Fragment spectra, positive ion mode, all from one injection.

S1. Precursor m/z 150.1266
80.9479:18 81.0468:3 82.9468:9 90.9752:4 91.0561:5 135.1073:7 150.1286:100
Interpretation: Tentative composition C10H16N+. This scan alone may not settle the call. It comes off at 820 s.

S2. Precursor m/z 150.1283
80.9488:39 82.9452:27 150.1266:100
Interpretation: Ion formula C10H16N+; adduct and structure open. It comes off at 821 s.

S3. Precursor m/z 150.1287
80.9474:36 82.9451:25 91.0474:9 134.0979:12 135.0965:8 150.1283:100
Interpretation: Ion formula C10H16N+; adduct and structure open. This scan alone may not settle the call. It comes off at 822 s.

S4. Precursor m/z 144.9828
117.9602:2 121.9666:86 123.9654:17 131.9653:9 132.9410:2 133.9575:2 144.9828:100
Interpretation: Likely inorganic or metal-containing ion. It comes off at 826 s.

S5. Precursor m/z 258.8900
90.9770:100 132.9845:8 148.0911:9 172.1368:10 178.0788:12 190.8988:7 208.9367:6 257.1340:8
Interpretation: Likely inorganic or metal-containing ion. This scan alone may not settle the call. It comes off at 826 s.

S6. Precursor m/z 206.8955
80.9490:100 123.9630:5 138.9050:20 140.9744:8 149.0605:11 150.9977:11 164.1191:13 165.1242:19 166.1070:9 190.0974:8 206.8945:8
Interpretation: Probably not a sample metabolite as such: salt cluster ion, CHO2Cl2Na4+. This scan alone may not settle the call. It comes off at 827 s.

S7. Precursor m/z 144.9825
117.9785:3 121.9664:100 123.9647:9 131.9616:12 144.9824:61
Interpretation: Likely inorganic or metal-containing ion. It comes off at 828 s.

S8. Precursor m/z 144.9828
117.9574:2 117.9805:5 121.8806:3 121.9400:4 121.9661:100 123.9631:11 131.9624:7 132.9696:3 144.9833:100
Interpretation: Likely inorganic or metal-containing ion. It comes off at 829 s.

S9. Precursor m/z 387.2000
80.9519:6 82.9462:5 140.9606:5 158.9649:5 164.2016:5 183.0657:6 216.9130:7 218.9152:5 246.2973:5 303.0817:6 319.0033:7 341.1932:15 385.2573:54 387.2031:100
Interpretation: Precursor loses CH2O2 to 341.1932. It comes off at 841 s.

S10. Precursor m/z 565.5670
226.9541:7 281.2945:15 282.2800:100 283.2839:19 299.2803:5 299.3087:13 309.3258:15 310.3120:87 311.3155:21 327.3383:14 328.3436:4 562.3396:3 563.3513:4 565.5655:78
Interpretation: [M+H]+ of C36H72N2O2; a weak lead is N-[2-(hexadecanoylamino)ethyl]octadecanamide, CCCCCCCCCCCCCCCCCC(=O)NCCNC(=O)CCCCCCCCCCCCCCC or something close to it. It comes off at 842 s.
Chance of each structure for C36H72N2O2 [M+H]+: N-[2-(hexadecanoylamino)ethyl]octadecanamide, CCCCCCCCCCCCCCCCCC(=O)NCCNC(=O)CCCCCCCCCCCCCCC: 0.42 | something else: 0.58
Peaks: 281.2945: C18H37N2+ | 282.2800: C18H36NO+ | 309.3258: C20H41N2+ | 310.3120: C20H40NO+ | 327.3383: C20H43N2O+ | 565.5655: C36H73N2O2+ (precursor)

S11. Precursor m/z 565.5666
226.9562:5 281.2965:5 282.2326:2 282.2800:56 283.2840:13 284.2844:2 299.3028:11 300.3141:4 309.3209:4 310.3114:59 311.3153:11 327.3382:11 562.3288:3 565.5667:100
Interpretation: [M+H]+ of C36H72N2O2; a weak lead is N-[2-(hexadecanoylamino)ethyl]octadecanamide, CCCCCCCCCCCCCCCCCC(=O)NCCNC(=O)CCCCCCCCCCCCCCC or something close to it. It comes off at 843 s.
Chance of each structure for C36H72N2O2 [M+H]+: N-[2-(hexadecanoylamino)ethyl]octadecanamide, CCCCCCCCCCCCCCCCCC(=O)NCCNC(=O)CCCCCCCCCCCCCCC: 0.42 | something else: 0.58
Peaks: 281.2965: C18H37N2+ | 282.2800: C18H36NO+ | 310.3114: C20H40NO+ | 327.3382: C20H43N2O+ | 565.5667: C36H73N2O2+ (precursor)

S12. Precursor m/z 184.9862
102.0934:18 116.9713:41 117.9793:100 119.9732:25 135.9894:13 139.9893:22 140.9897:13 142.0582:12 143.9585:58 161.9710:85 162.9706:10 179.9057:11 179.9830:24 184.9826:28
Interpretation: Likely inorganic or metal-containing ion. It comes off at 844 s.

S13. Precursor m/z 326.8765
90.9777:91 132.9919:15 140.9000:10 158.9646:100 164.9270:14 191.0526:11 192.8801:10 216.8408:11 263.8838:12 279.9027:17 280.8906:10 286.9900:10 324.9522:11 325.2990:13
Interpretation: Likely inorganic or metal-containing ion. This scan alone may not settle the call. It comes off at 845 s.

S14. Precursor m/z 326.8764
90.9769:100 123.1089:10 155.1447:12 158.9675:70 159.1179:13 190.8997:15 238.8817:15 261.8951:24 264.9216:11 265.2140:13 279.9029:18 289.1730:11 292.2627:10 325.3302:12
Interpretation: Likely inorganic or metal-containing ion. This scan alone may not settle the call. It comes off at 846 s.

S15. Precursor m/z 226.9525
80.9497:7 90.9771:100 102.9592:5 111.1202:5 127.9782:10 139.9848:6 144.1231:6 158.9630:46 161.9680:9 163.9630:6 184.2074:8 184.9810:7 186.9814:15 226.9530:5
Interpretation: Likely inorganic or metal-containing ion. It comes off at 849 s.

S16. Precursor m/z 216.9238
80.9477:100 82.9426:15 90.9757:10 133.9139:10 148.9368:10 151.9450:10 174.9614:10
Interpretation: Probably not a sample metabolite as such: salt cluster ion, C2O2ClF3Na3+. It comes off at 849 s.

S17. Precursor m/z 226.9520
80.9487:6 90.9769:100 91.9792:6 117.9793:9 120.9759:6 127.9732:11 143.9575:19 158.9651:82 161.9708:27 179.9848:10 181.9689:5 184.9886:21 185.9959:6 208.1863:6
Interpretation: Likely inorganic or metal-containing ion. It comes off at 851 s.

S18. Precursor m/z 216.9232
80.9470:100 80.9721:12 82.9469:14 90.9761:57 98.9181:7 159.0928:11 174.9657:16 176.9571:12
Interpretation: Probably not a sample metabolite as such: salt cluster ion, C2O2ClF3Na3+. It comes off at 851 s.

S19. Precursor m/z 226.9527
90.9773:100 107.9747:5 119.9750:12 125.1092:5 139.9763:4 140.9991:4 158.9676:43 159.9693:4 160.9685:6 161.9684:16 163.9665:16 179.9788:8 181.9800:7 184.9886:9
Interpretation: Likely inorganic or metal-containing ion. It comes off at 852 s.

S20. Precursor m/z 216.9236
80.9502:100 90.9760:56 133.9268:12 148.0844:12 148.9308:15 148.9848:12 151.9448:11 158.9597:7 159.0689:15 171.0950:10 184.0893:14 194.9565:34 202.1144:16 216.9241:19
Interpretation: Probably not a sample metabolite as such: salt cluster ion, C2O2ClF3Na3+. It comes off at 852 s.

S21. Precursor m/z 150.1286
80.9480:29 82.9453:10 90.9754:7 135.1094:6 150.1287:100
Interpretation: Tentative composition C10H16N+. This scan alone may not settle the call. It comes off at 856 s.

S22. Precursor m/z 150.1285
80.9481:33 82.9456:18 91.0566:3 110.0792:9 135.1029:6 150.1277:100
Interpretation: Tentative composition C10H16N+. This scan alone may not settle the call. It comes off at 858 s.

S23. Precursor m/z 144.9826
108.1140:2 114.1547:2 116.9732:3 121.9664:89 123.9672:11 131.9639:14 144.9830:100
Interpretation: Likely inorganic or metal-containing ion. It comes off at 860 s.

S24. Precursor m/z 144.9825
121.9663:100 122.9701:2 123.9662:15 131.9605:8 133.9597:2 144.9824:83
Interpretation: Likely inorganic or metal-containing ion. It comes off at 861 s.

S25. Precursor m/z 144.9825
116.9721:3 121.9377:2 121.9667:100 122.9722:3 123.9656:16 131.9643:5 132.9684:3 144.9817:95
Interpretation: Likely inorganic or metal-containing ion. It comes off at 862 s.

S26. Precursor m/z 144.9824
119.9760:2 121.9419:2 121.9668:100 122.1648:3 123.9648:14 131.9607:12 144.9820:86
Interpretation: Likely inorganic or metal-containing ion. It comes off at 863 s.

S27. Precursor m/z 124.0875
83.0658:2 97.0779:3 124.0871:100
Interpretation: Tentative composition C6H10N3+. This scan alone may not settle the call. It comes off at 867 s.

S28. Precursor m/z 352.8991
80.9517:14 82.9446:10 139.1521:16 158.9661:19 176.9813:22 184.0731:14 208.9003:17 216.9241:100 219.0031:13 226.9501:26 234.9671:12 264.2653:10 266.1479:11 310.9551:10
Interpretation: Likely inorganic or metal-containing ion. This scan alone may not settle the call. It comes off at 871 s.

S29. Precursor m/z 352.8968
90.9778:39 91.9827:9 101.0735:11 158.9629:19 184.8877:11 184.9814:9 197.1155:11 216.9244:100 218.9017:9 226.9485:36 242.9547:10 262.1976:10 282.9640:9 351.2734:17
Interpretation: Likely inorganic or metal-containing ion. This scan alone may not settle the call. It comes off at 873 s.

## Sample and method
Source: Mus musculus
Instrument: maXis
Material: serum
Treatment: saline, no Streptococcus
Study: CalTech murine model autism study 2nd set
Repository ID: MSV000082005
